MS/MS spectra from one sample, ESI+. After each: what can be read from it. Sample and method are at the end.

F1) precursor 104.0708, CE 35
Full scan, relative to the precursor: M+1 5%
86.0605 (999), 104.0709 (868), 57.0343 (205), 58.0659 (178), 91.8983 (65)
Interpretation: Tentatively 3-aminoisobutanoic acid, CC(CN)C(=O)O (C4H9NO2, [M+H]+). RT 21.8 min.
Chance of each structure for C4H9NO2 [M+H]+: 3-aminoisobutanoic acid, CC(CN)C(=O)O (0.62) | other (0.38)
Fragment ions: 57.0343 C3H5O+ (CH5NO lost) | 58.0659 C3H8N+ (CH2O2 lost) | 86.0605 C4H8NO+ (H2O lost) | 104.0709 C4H10NO2+ (precursor)

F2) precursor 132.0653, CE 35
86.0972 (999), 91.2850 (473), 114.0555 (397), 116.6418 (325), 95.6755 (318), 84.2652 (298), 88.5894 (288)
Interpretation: C5H10NO3+; most likely C5H9NO3 as [M+H]+. No structure assigned. Much of the strong signal is not assigned to this ion. The spectrum may be mixed. RT 21.6 min.

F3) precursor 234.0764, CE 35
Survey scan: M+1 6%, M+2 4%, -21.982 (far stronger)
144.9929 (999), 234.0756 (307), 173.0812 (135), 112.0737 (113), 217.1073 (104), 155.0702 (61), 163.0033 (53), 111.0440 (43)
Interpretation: Tentatively C[N+](C)(CCO)CCCS(=O)(=O)[O-] (C7H17NO4S, [M+Na]+). RT 21.6 min.
Chance of each structure for C7H17NO4S [M+Na]+: C[N+](C)(CCO)CCCS(=O)(=O)[O-] (0.58) | other (0.42)
Fragment ions: 111.0440 C6H7O2+ (CH10NNaO2S lost) | 112.0737 C4H11NNaO+ (C3H6O3S lost) | 144.9929 C3H6NaO3S+ (C4H11NO lost) | 163.0033 C3H8NaO4S+ (C4H9N lost) | 234.0756 C7H17NNaO4S+ (precursor)

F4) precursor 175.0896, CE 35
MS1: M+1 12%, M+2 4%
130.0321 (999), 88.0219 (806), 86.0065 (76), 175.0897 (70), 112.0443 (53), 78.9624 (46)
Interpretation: Tentatively N,N-dimethylmorpholine-4-carbothioamide, CN(C)C(=S)N1CCOCC1 (C7H14N2OS, [M+H]+). RT 21.8 min.
Chance of each structure for C7H14N2OS [M+H]+: N,N-dimethylmorpholine-4-carbothioamide, CN(C)C(=S)N1CCOCC1 (0.59) | other (0.41)
Fragment ions: 86.0065 C3H4NS+ (C4H11NO lost) | 88.0219 C3H6NS+ (C4H9NO lost) | 130.0321 C5H8NOS+ (C2H7N lost) | 175.0897 C7H15N2OS+ (precursor)

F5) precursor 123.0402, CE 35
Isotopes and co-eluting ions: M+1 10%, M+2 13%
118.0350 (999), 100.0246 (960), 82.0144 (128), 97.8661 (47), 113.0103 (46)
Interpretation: Reads as magnesium adduct ion (MgC4H7N2O+). RT 21.6 min.

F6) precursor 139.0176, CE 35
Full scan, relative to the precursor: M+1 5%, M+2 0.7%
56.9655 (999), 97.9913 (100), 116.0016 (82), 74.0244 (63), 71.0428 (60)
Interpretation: Reads as calcium adduct ion (CaC4H7N2O+). A better scan would help confirm this. RT 21.6 min.

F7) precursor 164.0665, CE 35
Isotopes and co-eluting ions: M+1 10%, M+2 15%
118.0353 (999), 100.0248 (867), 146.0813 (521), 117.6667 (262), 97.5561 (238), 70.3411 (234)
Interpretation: Reads as magnesium adduct ion (MgC6H10N3O+). RT 21.5 min.

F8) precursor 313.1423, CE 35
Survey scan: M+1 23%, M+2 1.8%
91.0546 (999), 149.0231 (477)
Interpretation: [M+H]+ of C19H20O4; probably Benzyl butyl phthalate, CCCCOC(=O)c1ccccc1C(=O)OCc1ccccc1 or a near isomer. RT 21.5 min.
Chance of each structure for C19H20O4 [M+H]+: Benzyl butyl phthalate, CCCCOC(=O)c1ccccc1C(=O)OCc1ccccc1 (0.86) | other (0.14)
Fragment ions: 91.0546 C7H7+ | 149.0231 C8H5O3+ (C11H16O lost)

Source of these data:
Organism or sample type: Mus musculus
Instrument: Thermo Q Exactive Orbitrap
Run details: health: normal pregnancy (euglycemic); genotype: wild type dam; material: maternal serum; time: embryonic day 10; treatment: 13C-glucose infusion of dam for 3 hours
Project: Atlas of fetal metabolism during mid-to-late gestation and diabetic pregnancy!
